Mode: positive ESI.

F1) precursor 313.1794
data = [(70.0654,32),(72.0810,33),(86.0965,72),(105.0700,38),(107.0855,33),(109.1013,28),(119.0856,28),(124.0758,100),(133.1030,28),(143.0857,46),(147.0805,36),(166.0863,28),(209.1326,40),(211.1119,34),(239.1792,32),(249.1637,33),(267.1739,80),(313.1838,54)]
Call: Mass differences fit CH2O2 to 267.1739, CH2O2 + H2O to 249.1637, C2H2O3 to 239.1792. Low-mass fragments fit 143.0857 C11H11+, 119.0856 C9H11+, 109.1013 C8H13+, 107.0855 C8H11+, 105.0700 C8H9+, 86.0965 C5H12N+, 72.0810 C4H10N+, 70.0654 C4H8N+. Possible markers: 86.0965 (leucine or isoleucine immonium), 70.0654 (proline immonium). Retention 2.7 min.

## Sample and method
Source: Mus musculus
MS platform: Q-Exactive
Preparation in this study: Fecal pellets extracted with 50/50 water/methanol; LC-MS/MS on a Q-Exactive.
Dose: 8 weeks
Genotype: LDLR knockout
Extract: 50/50 water/methanol
Medium: high-fat diet
Setting: On counter
Cage: 3
Time: collection 4
Latitude and longitude as deposited: 32.84 N, 117.26 W
Material: feces
Treatment: room air control
Dataset: Mouse Fecal Metabolites
Keywords: Mouse, Fecal, Feces
Accession: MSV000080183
